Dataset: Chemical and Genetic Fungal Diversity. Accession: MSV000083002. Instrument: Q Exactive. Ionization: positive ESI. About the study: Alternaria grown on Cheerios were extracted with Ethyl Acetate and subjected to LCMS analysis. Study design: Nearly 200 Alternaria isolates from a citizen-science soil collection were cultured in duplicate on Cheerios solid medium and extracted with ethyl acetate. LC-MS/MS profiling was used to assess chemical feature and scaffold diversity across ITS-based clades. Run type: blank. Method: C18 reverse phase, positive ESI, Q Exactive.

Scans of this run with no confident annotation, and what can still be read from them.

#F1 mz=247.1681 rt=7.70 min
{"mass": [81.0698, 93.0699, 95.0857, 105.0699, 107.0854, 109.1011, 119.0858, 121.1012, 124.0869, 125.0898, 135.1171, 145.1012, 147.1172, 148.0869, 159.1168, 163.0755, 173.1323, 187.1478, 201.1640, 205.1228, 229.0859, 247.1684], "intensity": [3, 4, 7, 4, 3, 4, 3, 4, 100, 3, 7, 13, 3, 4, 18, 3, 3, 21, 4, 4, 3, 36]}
Best ion formula, uncertain: C16H23O2+.

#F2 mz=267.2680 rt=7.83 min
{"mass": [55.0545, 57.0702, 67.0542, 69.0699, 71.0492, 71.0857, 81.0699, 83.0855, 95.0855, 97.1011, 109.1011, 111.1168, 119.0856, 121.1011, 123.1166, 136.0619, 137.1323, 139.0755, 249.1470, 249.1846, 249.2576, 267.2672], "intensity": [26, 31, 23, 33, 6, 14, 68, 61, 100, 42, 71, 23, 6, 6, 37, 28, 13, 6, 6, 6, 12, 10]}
Tentatively the lipid FOH 18:2 (C18H34O, [M+H]+). Estimated probability 0.52.
Assigned peaks: 267.2672 C18H35O+ (precursor) | 249.2576 C18H33+ | 137.1323 C10H17+ | 123.1166 C9H15+ | 121.1011 C9H13+ | 111.1168 C8H15+ | 109.1011 C8H13+ | 97.1011 C7H13+ | 95.0855 C7H11+ | 83.0855 C6H11+ | 81.0699 C6H9+ | 71.0857 C5H11+ | 71.0492 C4H7O+ | 69.0699 C5H9+ | 67.0542 C5H7+ | 57.0702 C4H9+ | 55.0545 C4H7+

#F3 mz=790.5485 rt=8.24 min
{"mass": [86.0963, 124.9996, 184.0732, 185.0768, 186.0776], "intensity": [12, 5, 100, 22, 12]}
Best ion formula, uncertain: C42H79NO10P+. What was isolated is the M+2 isotope of that ion. Estimated probability 0.57.

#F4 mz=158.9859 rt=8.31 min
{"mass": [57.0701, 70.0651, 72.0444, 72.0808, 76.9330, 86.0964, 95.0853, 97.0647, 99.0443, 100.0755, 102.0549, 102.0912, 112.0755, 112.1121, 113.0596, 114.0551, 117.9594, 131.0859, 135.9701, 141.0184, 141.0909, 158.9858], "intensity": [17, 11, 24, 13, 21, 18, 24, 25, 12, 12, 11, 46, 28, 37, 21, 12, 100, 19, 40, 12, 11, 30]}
Unknown.

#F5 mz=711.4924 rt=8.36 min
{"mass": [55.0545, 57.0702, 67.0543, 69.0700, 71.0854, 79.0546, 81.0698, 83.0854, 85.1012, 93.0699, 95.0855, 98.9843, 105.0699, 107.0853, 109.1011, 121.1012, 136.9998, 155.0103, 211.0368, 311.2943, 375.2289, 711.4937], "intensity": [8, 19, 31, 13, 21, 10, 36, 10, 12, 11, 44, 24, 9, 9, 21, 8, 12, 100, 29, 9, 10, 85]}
Ranked ion formulas (unconfirmed): C38H73NaO8P+ 0.16. Fragments with one fitting formula: 121.1012 C9H13+, 109.1011 C8H13+, 107.0853 C8H11+, 105.0699 C8H9+, 95.0855 C7H11+, 93.0699 C7H9+, 85.1012 C6H13+, 83.0854 C6H11+, 81.0698 C6H9+, 79.0546 C6H7+, 71.0854 C5H11+, 69.0700 C5H9+, 67.0543 C5H7+, 57.0702 C4H9+, 55.0545 C4H7+.

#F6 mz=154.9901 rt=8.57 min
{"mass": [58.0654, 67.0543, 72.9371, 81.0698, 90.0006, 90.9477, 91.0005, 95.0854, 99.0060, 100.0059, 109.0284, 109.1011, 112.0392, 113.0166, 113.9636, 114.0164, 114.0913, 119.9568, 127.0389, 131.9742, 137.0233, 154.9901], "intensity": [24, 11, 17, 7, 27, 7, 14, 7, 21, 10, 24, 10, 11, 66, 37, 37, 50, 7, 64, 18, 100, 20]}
No confident match or formula.

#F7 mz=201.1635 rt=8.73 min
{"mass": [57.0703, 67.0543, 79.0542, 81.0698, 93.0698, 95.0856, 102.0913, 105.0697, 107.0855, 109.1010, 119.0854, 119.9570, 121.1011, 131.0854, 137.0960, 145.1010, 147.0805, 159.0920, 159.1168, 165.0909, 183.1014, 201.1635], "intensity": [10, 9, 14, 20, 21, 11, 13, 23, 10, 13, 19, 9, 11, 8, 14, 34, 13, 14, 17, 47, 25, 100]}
Best ion formula, uncertain: C15H21+. Estimated probability 0.70.
Assigned peaks: 201.1635 C15H21+ (precursor) | 159.1168 C12H15+ | 145.1010 C11H13+ | 131.0854 C10H11+ | 121.1011 C9H13+ | 119.0854 C9H11+ | 109.1010 C8H13+ | 107.0855 C8H11+ | 105.0697 C8H9+ | 95.0856 C7H11+ | 93.0698 C7H9+ | 81.0698 C6H9+ | 79.0542 C6H7+ | 67.0543 C5H7+ | 57.0703 C4H9+

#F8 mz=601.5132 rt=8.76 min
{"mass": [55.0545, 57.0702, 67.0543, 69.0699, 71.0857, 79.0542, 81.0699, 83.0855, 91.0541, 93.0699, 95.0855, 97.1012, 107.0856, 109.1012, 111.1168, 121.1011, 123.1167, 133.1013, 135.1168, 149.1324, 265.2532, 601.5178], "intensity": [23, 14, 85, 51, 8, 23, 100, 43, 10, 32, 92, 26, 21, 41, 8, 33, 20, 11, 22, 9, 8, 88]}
Ranked ion formulas (unconfirmed): C34H69N2O6+ 0.49. Fragments with one fitting formula: 149.1324 C11H17+, 135.1168 C10H15+, 133.1013 C10H13+, 123.1167 C9H15+, 121.1011 C9H13+, 111.1168 C8H15+, 109.1012 C8H13+, 107.0856 C8H11+, 97.1012 C7H13+, 95.0855 C7H11+, 93.0699 C7H9+, 91.0541 C7H7+, 83.0855 C6H11+, 81.0699 C6H9+, 79.0542 C6H7+, 71.0857 C5H11+, 69.0699 C5H9+, 67.0543 C5H7+, 57.0702 C4H9+, 55.0545 C4H7+.

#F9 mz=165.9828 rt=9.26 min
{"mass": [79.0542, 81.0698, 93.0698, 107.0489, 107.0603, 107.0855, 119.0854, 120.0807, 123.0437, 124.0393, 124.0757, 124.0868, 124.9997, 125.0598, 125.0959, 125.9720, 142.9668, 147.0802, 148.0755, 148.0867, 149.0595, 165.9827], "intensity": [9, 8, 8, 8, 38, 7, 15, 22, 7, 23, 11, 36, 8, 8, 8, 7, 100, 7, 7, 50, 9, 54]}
Unassigned.

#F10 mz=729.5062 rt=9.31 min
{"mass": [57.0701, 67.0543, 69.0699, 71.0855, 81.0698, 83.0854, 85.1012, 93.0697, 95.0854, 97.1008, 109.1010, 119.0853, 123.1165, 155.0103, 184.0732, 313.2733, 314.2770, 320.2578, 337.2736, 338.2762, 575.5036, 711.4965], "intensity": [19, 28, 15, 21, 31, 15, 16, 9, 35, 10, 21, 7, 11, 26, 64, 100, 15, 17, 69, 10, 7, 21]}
Mass differences fit H2O to 711.4965. Fragments with one fitting formula: 123.1165 C9H15+, 119.0853 C9H11+, 109.1010 C8H13+, 97.1008 C7H13+, 95.0854 C7H11+, 93.0697 C7H9+, 85.1012 C6H13+, 83.0854 C6H11+, 81.0698 C6H9+, 71.0855 C5H11+, 69.0699 C5H9+, 67.0543 C5H7+, 57.0701 C4H9+.

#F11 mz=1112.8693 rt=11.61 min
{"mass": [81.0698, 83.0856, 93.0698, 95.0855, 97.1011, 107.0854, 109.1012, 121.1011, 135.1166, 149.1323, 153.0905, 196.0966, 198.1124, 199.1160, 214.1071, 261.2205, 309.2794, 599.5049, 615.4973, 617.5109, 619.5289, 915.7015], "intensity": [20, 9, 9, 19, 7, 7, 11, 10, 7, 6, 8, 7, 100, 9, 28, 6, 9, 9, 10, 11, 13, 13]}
Fragments with one fitting formula: 149.1323 C11H17+, 135.1166 C10H15+, 121.1011 C9H13+, 109.1012 C8H13+, 107.0854 C8H11+, 97.1011 C7H13+, 95.0855 C7H11+, 93.0698 C7H9+, 83.0856 C6H11+, 81.0698 C6H9+.

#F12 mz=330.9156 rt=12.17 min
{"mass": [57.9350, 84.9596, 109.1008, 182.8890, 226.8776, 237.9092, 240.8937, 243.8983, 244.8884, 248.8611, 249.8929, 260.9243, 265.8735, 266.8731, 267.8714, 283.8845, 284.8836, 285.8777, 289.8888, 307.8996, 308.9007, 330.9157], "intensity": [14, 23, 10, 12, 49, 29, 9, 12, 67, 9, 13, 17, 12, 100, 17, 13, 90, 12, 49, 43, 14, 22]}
Reads as inorganic or metal-containing ion. Estimated probability 0.80.

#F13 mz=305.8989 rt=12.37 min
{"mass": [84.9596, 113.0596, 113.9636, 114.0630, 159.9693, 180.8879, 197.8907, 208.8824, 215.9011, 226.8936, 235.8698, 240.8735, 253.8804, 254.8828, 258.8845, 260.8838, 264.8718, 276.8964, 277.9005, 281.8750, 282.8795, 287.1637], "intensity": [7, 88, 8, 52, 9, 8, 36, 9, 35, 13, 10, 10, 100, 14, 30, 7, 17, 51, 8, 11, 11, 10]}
Reads as inorganic or metal-containing ion. Estimated probability 0.65.
